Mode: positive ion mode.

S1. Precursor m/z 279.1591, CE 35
- over 30%: 149.024 [C8H5O3+]
- 10 to 30%: 57.070 [C4H9+]
- up to 10%: 219.058
-> [M+H]+ of C16H22O4; probably Dibutyl phthalate, CCCCOC(=O)c1ccccc1C(=O)OCCCC or a near isomer. Estimated probability 0.82. Retention time: 345 s.
Chance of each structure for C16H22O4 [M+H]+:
82% Dibutyl phthalate, CCCCOC(=O)c1ccccc1C(=O)OCCCC
6% Diisobutyl phthalate, CC(C)COC(=O)c1ccccc1C(=O)OCC(C)C
12% something else

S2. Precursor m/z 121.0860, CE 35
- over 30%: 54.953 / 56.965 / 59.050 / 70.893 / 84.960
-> C5H13O3+; most likely C5H12O3 as [M+H]+. No structure assigned. Some main peaks are unassigned, so the spectrum may be mixed. The spectrum may be mixed. Retention time: 344 s.

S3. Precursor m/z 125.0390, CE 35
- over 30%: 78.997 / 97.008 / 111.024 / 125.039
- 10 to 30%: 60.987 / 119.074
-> Probably not a sample metabolite as such: aluminium adduct ion, AlC2H10O4+. Estimated probability 0.86. Retention time: 346 s.

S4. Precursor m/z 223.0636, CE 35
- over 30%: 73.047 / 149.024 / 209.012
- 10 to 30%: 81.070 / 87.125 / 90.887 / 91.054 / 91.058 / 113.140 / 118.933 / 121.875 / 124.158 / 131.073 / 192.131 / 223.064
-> Small ions: 91.054 C7H7+, 81.070 C6H9+. Retention time: 346 s.

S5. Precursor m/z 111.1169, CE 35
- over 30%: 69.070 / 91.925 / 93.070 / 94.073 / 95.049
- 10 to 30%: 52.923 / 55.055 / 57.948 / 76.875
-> The ion is C8H15+. Retention time: 345 s.

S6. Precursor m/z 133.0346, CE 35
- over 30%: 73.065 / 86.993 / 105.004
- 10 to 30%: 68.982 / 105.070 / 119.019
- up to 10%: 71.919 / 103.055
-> Probably not a sample metabolite as such: magnesium adduct ion, MgC3H9O4+. Estimated probability 0.97. The spectrum may be mixed. Retention time: 345 s.

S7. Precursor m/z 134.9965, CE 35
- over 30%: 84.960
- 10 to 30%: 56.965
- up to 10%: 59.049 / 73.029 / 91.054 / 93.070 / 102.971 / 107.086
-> Probably not a sample metabolite as such: calcium adduct ion, CaC2H7O4+. Estimated probability 0.78. The spectrum may be mixed. Retention time: 345 s.

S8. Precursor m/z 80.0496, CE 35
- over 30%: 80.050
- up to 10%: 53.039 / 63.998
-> Best ion formula, uncertain: C5H6N+. Retention time: 346 s.

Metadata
Source: Vibrio cholerae
Instrument: Thermo Fusion Orbitrap
Run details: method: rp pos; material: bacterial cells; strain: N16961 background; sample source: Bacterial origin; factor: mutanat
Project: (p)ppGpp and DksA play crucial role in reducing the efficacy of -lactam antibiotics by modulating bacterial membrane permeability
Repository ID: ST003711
